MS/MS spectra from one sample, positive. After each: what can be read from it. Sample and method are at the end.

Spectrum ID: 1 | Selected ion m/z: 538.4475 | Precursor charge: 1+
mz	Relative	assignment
57.071	10	C4H9+
71.049	13	C4H7O+
81.070	22	C6H9+
83.086	9	C6H11+
85.065	16	C5H9O+
95.085	15	C7H11+
99.044	100	C5H7O2+
101.060	26	C5H9O2+
113.061	18	C6H9O2+
133.101	31	C10H13+
147.119	12
149.098	10
151.113	9
157.103	9
175.112	38	C12H15O+
193.122	50	C12H17O2+
211.133	50	C12H19O3+
447.348	12
Result: Ion formula probably C32H60NO5+. RT 365 s.

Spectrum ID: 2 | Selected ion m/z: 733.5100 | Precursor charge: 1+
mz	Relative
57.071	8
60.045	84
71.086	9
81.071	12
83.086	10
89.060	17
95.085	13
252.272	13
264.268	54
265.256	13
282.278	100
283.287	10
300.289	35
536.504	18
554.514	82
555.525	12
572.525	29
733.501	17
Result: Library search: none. No formula scored well. Low-mass fragments fit 95.085 C7H11+, 89.060 C4H9O2+, 83.086 C6H11+, 81.071 C6H9+, 71.086 C5H11+, 60.045 C2H6NO+, 57.071 C4H9+. Possible markers: 89.060 (polyethylene glycol unit). RT 364 s.

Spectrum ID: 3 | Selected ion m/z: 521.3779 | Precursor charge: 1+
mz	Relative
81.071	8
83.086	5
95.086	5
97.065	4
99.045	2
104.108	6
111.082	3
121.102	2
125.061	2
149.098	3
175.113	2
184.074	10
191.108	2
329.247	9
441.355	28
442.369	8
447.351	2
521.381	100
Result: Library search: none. No formula scored well. Low-mass fragments fit 125.061 C7H9O2+, 111.082 C7H11O+, 104.108 C5H14NO+, 99.045 C5H7O2+, 95.086 C7H11+, 83.086 C6H11+, 81.071 C6H9+. Possible markers: 104.108 (choline). RT 361 s.

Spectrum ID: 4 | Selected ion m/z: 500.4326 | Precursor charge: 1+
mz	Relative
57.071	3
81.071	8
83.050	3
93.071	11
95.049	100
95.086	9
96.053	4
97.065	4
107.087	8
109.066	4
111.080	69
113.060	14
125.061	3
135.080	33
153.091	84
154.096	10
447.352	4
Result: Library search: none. Ranked ion formulas (unconfirmed): C29H58NO5+ 0.63. Assuming C29H58NO5+: fragments: 153.091 C9H13O2+, 135.080 C9H11O+, 113.060 C6H9O2+, 111.080 C7H11O+, 107.087 C8H11+, 97.065 C6H9O+, 95.086 C7H11+, 95.049 C6H7O+, 93.071 C7H9+, 81.071 C6H9+. RT 368 s.

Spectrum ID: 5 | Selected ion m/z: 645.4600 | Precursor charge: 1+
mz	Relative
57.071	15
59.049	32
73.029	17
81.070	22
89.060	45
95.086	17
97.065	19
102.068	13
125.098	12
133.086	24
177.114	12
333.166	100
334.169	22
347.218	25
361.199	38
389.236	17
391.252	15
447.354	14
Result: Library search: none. No formula scored well. Low-mass fragments fit 95.086 C7H11+, 89.060 C4H9O2+, 81.070 C6H9+, 73.029 C3H5O2+, 59.049 C3H7O+, 57.071 C4H9+. Possible markers: 89.060 (polyethylene glycol unit). RT 366 s.

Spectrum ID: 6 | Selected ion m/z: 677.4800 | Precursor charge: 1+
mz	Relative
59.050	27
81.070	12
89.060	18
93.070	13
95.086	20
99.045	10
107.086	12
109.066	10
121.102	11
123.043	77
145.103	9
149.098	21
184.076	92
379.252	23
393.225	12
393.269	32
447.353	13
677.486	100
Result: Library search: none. No formula scored well. Low-mass fragments fit 109.066 C7H9O+, 107.086 C8H11+, 99.045 C5H7O2+, 95.086 C7H11+, 93.070 C7H9+, 89.060 C4H9O2+, 81.070 C6H9+, 59.050 C3H7O+. Possible markers: 89.060 (polyethylene glycol unit). RT 368 s.

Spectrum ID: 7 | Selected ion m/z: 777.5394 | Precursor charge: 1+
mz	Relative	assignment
59.050	63	C3H7O+
73.029	41	C3H5O2+
73.048	32
81.070	13	C6H9+
87.045	24	C4H7O2+
89.060	37
91.057	100
102.068	23
123.043	20	C7H7O2+
133.087	26
167.057	27
285.014	28
286.012	22
299.066	37
300.067	28
355.070	36
356.075	27
359.034	23
Result: Ion formula probably C43H79NaO8P+. Another ion of the same compound would help confirm this. RT 367 s.

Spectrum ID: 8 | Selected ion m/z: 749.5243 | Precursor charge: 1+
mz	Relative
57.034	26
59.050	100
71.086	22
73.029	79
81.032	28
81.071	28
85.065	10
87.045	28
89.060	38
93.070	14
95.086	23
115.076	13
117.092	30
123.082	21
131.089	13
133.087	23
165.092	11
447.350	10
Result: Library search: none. No formula scored well. Low-mass fragments fit 117.092 C6H13O2+, 115.076 C6H11O2+, 95.086 C7H11+, 93.070 C7H9+, 89.060 C4H9O2+, 87.045 C4H7O2+, 81.071 C6H9+, 73.029 C3H5O2+, 71.086 C5H11+, 59.050 C3H7O+, 57.034 C3H5O+. Possible markers: 89.060 (polyethylene glycol unit). RT 367 s.

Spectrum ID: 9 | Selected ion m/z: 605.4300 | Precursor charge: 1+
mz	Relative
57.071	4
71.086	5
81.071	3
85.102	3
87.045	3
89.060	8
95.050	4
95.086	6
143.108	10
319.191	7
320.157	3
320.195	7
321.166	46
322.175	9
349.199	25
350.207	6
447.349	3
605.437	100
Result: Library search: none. No formula scored well. Low-mass fragments fit 95.086 C7H11+, 89.060 C4H9O2+, 87.045 C4H7O2+, 85.102 C6H13+, 81.071 C6H9+, 71.086 C5H11+, 57.071 C4H9+. Possible markers: 89.060 (polyethylene glycol unit). RT 364 s.

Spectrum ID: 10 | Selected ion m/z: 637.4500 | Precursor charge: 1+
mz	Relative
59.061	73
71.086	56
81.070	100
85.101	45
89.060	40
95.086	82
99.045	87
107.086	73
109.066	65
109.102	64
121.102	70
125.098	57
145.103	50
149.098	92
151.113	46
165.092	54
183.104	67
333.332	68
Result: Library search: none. No formula scored well. Low-mass fragments fit 151.113 C10H15O+, 109.102 C8H13+, 109.066 C7H9O+, 107.086 C8H11+, 99.045 C5H7O2+, 95.086 C7H11+, 89.060 C4H9O2+, 85.101 C6H13+, 81.070 C6H9+, 71.086 C5H11+, 59.061 C2H7N2+. Possible markers: 89.060 (polyethylene glycol unit). RT 362 s.

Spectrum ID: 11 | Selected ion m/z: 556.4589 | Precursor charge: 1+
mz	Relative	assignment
57.070	15	C4H9+
81.070	100	C6H9+
83.049	26	C5H7O+
89.060	15
95.085	16	C7H11+
99.044	17	C5H7O2+
101.060	34	C5H9O2+
127.075	13	C7H11O2+
129.055	21	C6H9O3+
149.096	23
163.111	19	C11H15O+
167.107	38	C10H15O2+
179.109	14
191.106	47	C12H15O2+
209.117	93	C12H17O3+
210.121	16
227.131	18
261.145	17
Result: C32H62NO6+; most likely C32H58O6 as [M+NH4]+. No structure assigned. RT 364 s.

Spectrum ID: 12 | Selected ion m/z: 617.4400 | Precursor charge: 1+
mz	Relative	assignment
73.029	4	C3H5O2+
81.070	4	C6H9+
89.059	3
93.069	3
223.094	7	C10H16NaO4+
315.156	5	C17H24NaO4+
333.166	95
334.170	19
335.182	22
339.250	7
361.197	4	C19H30NaO5+
363.213	4	C19H32NaO5+
617.437	100	C35H62NaO7+ precursor
Result: Ion formula probably C35H62NaO7+. Another ion of the same compound would help confirm this. RT 367 s.

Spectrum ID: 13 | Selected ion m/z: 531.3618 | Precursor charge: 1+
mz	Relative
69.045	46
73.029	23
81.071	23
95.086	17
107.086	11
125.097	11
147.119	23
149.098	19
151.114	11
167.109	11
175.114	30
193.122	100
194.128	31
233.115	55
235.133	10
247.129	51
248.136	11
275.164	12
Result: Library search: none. No formula scored well. Low-mass fragments fit 107.086 C8H11+, 95.086 C7H11+, 81.071 C6H9+, 73.029 C3H5O2+, 69.045 C3H5N2+. RT 368 s.

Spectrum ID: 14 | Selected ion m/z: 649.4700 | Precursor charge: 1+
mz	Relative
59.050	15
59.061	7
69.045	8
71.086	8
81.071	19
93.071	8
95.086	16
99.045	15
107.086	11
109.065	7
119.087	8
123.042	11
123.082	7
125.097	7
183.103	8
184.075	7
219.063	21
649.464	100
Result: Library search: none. No formula scored well. Low-mass fragments fit 119.087 C9H11+, 107.086 C8H11+, 99.045 C5H7O2+, 95.086 C7H11+, 93.071 C7H9+, 81.071 C6H9+, 71.086 C5H11+, 69.045 C3H5N2+, 59.061 C2H7N2+, 59.050 C3H7O+. RT 364 s.

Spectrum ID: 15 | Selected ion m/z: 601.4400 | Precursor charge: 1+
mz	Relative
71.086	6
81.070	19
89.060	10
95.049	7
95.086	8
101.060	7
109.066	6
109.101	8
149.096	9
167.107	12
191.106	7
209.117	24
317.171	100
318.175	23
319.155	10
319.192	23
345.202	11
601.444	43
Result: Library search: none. No formula scored well. Low-mass fragments fit 109.101 C8H13+, 109.066 C7H9O+, 95.086 C7H11+, 89.060 C4H9O2+, 81.070 C6H9+, 71.086 C5H11+. RT 365 s.

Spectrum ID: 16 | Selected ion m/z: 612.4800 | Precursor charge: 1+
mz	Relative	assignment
81.070	28	C6H9+
93.070	20	C7H9+
95.085	19	C7H11+
99.044	48	C5H7O2+
107.085	17	C8H11+
109.065	17	C7H9O+
111.080	18	C7H11O+
137.096	21	C9H13O+
139.075	18	C8H11O2+
149.096	58
165.091	20	C10H13O2+
167.106	63	C10H15O2+
183.102	53	C10H15O3+
195.102	45	C11H15O3+
229.106	29	C11H17O5+
275.163	34	C17H23O3+
293.174	100	C17H25O4+
294.177	19
Result: Ion formula probably C35H66NO7+. RT 367 s.

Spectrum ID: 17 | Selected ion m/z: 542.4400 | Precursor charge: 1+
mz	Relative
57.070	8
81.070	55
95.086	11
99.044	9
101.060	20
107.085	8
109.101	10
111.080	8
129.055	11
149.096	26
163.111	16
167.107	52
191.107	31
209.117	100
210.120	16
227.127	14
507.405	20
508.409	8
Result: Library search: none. Ranked ion formulas (unconfirmed): C31H60NO6+ 0.68. Assuming C31H60NO6+: main product ions: 507.405 C31H55O5+, 227.127 C12H19O4+, 209.117 C12H17O3+, 191.107 C12H15O2+, 167.107 C10H15O2+, 163.111 C11H15O+, 129.055 C6H9O3+, 111.080 C7H11O+, 109.101 C8H13+, 107.085 C8H11+, 101.060 C5H9O2+, 99.044 C5H7O2+, 95.086 C7H11+, 81.070 C6H9+, 57.070 C4H9+. Neutral losses: H2O + NH3 to 507.405. RT 363 s.

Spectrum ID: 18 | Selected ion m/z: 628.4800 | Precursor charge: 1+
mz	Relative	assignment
71.086	15	C5H11+
81.070	39	C6H9+
93.070	17	C7H9+
95.049	21	C6H7O+
95.085	24	C7H11+
99.044	31	C5H7O2+
109.101	16	C8H13+
121.101	18
123.080	18
125.060	16	C7H9O2+
137.096	20	C9H13O+
149.096	36
165.091	31	C10H13O2+
167.107	45	C10H15O2+
183.102	38	C10H15O3+
291.158	100	C17H23O4+
292.166	19
309.169	41	C17H25O5+
Result: Ion formula probably C35H66NO8+. RT 361 s.

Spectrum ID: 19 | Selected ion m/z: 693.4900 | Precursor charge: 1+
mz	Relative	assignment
59.049	78	C3H7O+
59.061	22
71.086	21	C5H11+
73.029	28	C3H5O2+
81.070	36	C6H9+
89.060	50
93.071	25	C7H9+
102.068	27
107.086	19	C8H11+
109.066	23	C7H9O+
117.092	22	C6H13O2+
133.088	26
143.107	71	C8H15O2+
145.103	21
159.119	22
183.103	23
447.356	21
693.490	100	C38H70NaO9+ precursor
Result: Ion formula probably C38H70NaO9+. RT 360 s.

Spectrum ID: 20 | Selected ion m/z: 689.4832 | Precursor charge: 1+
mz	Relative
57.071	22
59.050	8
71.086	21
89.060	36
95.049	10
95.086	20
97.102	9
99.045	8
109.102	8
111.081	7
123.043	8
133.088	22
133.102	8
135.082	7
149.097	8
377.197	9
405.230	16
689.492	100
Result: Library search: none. No formula scored well. Low-mass fragments fit 133.102 C10H13+, 111.081 C7H11O+, 109.102 C8H13+, 99.045 C5H7O2+, 97.102 C7H13+, 95.086 C7H11+, 89.060 C4H9O2+, 71.086 C5H11+, 59.050 C3H7O+, 57.071 C4H9+. Possible markers: 89.060 (polyethylene glycol unit). RT 368 s.

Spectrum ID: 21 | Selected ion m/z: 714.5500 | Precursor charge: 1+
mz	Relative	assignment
57.034	5	C3H5O+
59.050	19	C3H7O+
73.029	10	C3H5O2+
81.070	9	C6H9+
89.060	7
93.070	5	C7H9+
95.085	9	C7H11+
102.068	5
107.087	5	C8H11+
117.091	4	C6H13O2+
119.086	5	C9H11+
121.101	6
250.253	7	C17H32N+
262.252	100	C18H32N+
263.256	20
280.263	7	C18H34NO+
516.477	9	C34H62NO2+
534.489	6	C34H64NO3+
Result: Tentatively the lipid HexCer 34:2;O3 (C40H75NO9, [M+H]+). RT 362 s.

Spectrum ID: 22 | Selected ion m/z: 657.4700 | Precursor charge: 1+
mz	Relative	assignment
81.070	19	C6H9+
93.070	14	C7H9+
95.049	12	C6H7O+
95.085	16	C7H11+
99.044	26	C5H7O2+
109.065	16	C7H9O+
109.102	11	C8H13+
111.082	12	C7H11O+
149.096	15
165.093	11
167.107	13	C10H15O2+
183.101	16	C10H15O3+
211.094	24	C9H16NaO4+
261.146	21	C14H22NaO3+
335.341	27
401.230	91	C22H34NaO5+
402.234	24
657.469	100	C38H66NaO7+ precursor
Result: C38H66NaO7+; most likely C38H66O7 as [M+Na]+. No structure assigned. RT 365 s.

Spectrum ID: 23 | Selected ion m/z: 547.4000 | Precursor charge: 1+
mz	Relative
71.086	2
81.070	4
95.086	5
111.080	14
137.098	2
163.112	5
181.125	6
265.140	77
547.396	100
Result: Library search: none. No formula scored well. Low-mass fragments fit 95.086 C7H11+, 81.070 C6H9+. RT 365 s.

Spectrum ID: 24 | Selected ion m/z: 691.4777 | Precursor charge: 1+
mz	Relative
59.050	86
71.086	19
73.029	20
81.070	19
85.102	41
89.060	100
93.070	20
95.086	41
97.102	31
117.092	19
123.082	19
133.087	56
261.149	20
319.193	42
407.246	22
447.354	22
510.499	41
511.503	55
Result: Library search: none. No formula scored well. Low-mass fragments fit 117.092 C6H13O2+, 97.102 C7H13+, 95.086 C7H11+, 93.070 C7H9+, 89.060 C4H9O2+, 85.102 C6H13+, 81.070 C6H9+, 73.029 C3H5O2+, 71.086 C5H11+, 59.050 C3H7O+. Possible markers: 89.060 (polyethylene glycol unit). RT 363 s.

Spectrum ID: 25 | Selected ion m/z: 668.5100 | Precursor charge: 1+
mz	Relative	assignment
59.049	41	C3H7O+
81.071	61	C6H9+
89.061	57
93.070	46	C7H9+
95.085	61	C7H11+
99.044	100	C5H7O2+
107.085	51	C8H11+
109.066	59	C7H9O+
111.080	49	C7H11O+
125.096	45
133.101	46	C10H13+
149.096	67
151.114	51
165.093	52
167.109	66
183.101	71	C10H15O3+
359.222	59	C22H31O4+
377.233	64
Result: Ion formula probably C38H70NO8+. RT 366 s.

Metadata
Organism or sample type: Homo sapiens
Mass spectrometer: Q Exactive
Study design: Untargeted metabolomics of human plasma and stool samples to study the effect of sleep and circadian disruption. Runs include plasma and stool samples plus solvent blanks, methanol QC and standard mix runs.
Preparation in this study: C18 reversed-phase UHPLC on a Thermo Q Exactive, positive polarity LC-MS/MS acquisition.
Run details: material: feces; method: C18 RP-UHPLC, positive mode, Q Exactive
Title: ONR HumanStudy
Tags: Sleep
